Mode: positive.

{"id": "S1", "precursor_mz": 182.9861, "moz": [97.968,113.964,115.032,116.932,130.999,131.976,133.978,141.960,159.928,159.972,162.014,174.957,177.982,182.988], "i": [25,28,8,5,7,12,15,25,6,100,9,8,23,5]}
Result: Likely inorganic or metal-containing ion. Confidence 0.80. Retention 0.7 min.

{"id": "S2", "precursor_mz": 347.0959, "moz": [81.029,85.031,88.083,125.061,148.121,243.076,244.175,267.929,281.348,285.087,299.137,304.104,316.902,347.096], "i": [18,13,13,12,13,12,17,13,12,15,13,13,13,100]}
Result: Tentative composition C12H20NaO10+. A better scan would help confirm this. Retention 1.1 min.

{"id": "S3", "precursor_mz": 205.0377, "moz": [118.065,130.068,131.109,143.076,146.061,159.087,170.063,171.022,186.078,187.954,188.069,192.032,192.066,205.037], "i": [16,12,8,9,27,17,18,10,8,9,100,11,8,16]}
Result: No confident formula. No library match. Retention 1.3 min.

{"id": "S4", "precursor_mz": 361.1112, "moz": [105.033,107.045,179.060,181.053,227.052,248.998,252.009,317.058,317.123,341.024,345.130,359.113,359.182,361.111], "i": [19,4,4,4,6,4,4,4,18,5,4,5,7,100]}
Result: Losses from the precursor: CO2 to 317.123. No confident formula. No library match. Retention 1.4 min.

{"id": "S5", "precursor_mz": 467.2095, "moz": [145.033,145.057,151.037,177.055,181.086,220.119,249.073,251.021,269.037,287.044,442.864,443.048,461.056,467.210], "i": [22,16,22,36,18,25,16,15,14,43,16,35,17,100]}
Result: Composition C18H36NaO12+; not identified further. Another ion of the same compound would help confirm this. Some main peaks are unassigned, so the spectrum may be mixed. Retention 1.5 min.

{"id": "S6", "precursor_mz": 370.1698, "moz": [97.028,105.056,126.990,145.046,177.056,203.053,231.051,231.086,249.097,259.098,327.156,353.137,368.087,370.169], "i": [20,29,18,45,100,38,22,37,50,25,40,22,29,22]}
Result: No confident formula. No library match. Retention 1.6 min.

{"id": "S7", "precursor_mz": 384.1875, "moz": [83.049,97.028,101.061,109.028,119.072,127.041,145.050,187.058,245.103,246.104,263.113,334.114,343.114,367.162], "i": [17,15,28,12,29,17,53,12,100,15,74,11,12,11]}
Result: Ion C15H30NO10+, likely [M+NH4]+ of C15H26O10; structure open. Class: Saccharolipids. Confidence 0.96. Retention 1.7 min.
Peak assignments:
367.162 = C15H27O10+
263.113 = C11H19O7+
187.058 = C8H11O5+
145.050 = C6H9O4+
119.072 = C5H11O3+
109.028 = C6H5O2+
101.061 = C5H9O2+
97.028 = C5H5O2+
83.049 = C5H7O+

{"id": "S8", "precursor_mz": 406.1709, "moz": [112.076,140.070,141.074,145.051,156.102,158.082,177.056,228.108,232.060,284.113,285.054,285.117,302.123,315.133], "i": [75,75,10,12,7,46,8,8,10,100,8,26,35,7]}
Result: Tentative composition C17H28NO10+. Confidence 0.69. Retention 1.8 min.
Peak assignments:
302.123 = C13H20NO7+
284.113 = C13H18NO6+
228.108 = C7H18NO7+
158.082 = C7H12NO3+
156.102 = C8H14NO2+
140.070 = C7H10NO2+
112.076 = C6H10NO+

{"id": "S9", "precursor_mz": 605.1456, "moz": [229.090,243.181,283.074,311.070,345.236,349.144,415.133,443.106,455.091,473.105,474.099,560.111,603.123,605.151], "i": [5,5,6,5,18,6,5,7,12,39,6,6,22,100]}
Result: Tentative composition C26H30NaO15+. A better scan would help confirm this. Confidence 0.81. Retention 1.8 min.
Peak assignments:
605.151 = C26H30NaO15+ precursor
473.105 = C21H22NaO11+
455.091 = C21H20NaO10+
415.133 = C20H24NaO8+
311.070 = C21H11O3+
229.090 = C7H17O8+

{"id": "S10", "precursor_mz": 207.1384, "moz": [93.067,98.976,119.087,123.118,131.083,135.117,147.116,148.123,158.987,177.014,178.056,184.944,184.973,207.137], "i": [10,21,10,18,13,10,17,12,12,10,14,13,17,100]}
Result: Composition C13H19O2+; not identified further. Retention 1.9 min.

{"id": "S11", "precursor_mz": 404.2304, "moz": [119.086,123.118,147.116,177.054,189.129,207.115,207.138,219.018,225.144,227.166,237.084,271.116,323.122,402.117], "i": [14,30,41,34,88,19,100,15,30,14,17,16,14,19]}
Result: Low-mass fragments fit 123.118 C9H15+, 119.086 C9H11+. No confident formula. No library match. Retention 1.9 min.

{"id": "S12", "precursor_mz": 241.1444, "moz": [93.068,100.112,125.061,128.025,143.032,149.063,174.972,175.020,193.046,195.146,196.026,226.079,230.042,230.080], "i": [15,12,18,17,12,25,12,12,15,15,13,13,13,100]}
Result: Tentative composition C13H21O4+. Another ion of the same compound would help confirm this. Some main peaks are unassigned, so the spectrum may be mixed. Retention 2.0 min.

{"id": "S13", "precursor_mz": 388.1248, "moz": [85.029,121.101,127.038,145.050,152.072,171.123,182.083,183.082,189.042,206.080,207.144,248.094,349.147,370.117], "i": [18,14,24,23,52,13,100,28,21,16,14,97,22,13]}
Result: Tentative composition C16H22NO10+. A better scan would help confirm this. Retention 2.2 min.

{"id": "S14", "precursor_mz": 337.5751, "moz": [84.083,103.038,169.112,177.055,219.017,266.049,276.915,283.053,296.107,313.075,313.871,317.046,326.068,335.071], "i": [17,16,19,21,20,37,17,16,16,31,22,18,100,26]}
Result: Low-mass fragments fit 103.038 C4H7O3+. No confident formula. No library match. Retention 2.3 min.

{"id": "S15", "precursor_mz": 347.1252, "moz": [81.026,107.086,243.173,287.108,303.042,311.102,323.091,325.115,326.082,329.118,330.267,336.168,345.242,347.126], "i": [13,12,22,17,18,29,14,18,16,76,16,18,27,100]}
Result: Tentative composition C17H19N2O6+. A better scan would help confirm this. Retention 2.6 min.

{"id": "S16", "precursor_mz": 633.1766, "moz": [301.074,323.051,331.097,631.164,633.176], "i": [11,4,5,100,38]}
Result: Composition C28H34NaO15+; not identified further. Retention 2.9 min.

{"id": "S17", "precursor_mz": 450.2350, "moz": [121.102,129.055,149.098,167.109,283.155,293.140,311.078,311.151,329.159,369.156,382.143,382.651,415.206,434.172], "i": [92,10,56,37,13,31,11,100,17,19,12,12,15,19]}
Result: Tentative composition C20H36NO10+. Another ion of the same compound would help confirm this. Some main peaks are unassigned, so the spectrum may be mixed. Retention 3.1 min.

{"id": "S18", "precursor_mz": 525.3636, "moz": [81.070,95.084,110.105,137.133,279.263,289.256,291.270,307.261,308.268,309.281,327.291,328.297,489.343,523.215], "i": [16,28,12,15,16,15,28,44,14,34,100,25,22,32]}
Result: Ion C26H53O10+, likely [M+H]+ of C26H52O10; structure open. Retention 3.4 min.

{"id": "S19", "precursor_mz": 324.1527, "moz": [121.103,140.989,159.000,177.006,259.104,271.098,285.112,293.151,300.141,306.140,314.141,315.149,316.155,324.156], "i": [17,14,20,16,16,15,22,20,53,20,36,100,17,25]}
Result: Losses from the precursor: H2O to 306.140. No confident formula. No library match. Retention 3.6 min.

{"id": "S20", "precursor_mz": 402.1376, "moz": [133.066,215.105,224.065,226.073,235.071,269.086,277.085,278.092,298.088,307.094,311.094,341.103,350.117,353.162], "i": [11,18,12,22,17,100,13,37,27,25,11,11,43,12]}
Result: No confident formula. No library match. Retention 3.6 min.

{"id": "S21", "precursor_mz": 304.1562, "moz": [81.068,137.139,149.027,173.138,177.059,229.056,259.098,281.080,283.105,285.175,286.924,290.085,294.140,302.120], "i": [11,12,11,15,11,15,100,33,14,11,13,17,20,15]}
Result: Losses from the precursor: C2H7N to 259.098. No confident formula. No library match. Retention 3.8 min.

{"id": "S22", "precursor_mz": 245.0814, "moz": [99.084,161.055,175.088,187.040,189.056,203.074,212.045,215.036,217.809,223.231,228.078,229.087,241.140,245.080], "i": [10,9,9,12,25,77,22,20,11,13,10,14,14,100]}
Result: Tentative composition C14H13O4+. Retention 3.8 min.

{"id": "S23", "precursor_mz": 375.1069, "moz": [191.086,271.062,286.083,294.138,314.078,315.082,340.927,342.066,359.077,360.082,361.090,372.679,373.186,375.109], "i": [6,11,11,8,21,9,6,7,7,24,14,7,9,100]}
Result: Ion C19H19O8+, likely [M+H]+ of C19H18O8; structure open. Retention 4.4 min.

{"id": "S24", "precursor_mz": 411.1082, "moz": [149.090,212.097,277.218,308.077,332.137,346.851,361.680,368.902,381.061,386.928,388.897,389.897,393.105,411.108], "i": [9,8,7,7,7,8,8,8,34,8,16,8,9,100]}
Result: Tentative composition C20H20NaO8+. A better scan would help confirm this. Retention 4.6 min.

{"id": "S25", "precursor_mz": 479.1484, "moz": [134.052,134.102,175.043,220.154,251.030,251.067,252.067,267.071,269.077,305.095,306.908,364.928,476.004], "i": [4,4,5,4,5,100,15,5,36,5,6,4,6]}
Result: Composition C28H24NaO6+; not identified further. A better scan would help confirm this. Confidence 0.94. Retention 4.7 min.
Peak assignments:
269.077 = C14H14NaO4+
251.067 = C14H12NaO3+
251.030 = C13H8NaO4+

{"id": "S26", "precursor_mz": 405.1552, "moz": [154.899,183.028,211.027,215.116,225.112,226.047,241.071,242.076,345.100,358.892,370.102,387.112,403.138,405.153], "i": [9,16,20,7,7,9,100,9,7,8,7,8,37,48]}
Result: Ion C21H25O8+, likely [M+H]+ of C21H24O8; structure open. A better scan would help confirm this. Confidence 0.76. Retention 5.1 min.
Ranked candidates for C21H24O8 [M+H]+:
10% COc1ccc(C=CC(=O)c2c(O)c(OC)c(OC)c(OC)c2OC)c(OC)c1
9% COc1ccc(C=CC(=O)c2c(O)c(OC)c(OC)c(OC)c2OC)cc1OC
6% Citromitin, COc1ccc(C2CC(=O)c3c(OC)c(OC)c(OC)c(OC)c3O2)cc1OC
4% COc1c(C)cc(C2CC(=O)c3c(OC)c(OC)c(OC)c(OC)c3O2)cc1O
4% COc1ccc(OC)c(C=CC(=O)c2c(O)c(OC)c(OC)c(OC)c2OC)c1
67% other
Peak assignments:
405.153 = C21H25O8+ precursor
241.071 = C11H13O6+
225.112 = C12H17O4+
183.028 = C8H7O5+

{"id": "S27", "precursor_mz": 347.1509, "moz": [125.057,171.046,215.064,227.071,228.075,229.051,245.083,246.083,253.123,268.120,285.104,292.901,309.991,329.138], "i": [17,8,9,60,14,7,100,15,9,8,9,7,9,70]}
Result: Composition C19H23O6+; not identified further. A better scan would help confirm this. Retention 5.9 min.

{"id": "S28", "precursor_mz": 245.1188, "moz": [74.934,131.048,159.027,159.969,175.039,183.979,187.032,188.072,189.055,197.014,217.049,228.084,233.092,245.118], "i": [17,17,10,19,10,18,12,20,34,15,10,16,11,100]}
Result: Composition C15H17O3+; not identified further. A better scan would help confirm this. Retention 6.7 min.

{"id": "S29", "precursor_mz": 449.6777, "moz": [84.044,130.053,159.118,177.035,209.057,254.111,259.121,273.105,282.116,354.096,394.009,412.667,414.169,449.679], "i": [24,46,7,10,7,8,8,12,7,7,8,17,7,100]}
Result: Low-mass fragments fit 159.118 C12H15+, 84.044 C4H6NO+. Commonly read as 84.044 (glutamate or glutamine fragment), though other structures fit. No confident formula. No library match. Retention 6.8 min.

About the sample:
Sample origin: Citrus sinensis
Mass spectrometer: maXis 4G
Preparation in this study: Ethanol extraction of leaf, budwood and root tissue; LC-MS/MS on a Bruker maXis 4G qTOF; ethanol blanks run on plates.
Genotype: rootstock Swingle
Disease rating: 1
Material: Leaf
Setting: orchard grove
Extract: ethanol
Strain: Hamlin scion
Project: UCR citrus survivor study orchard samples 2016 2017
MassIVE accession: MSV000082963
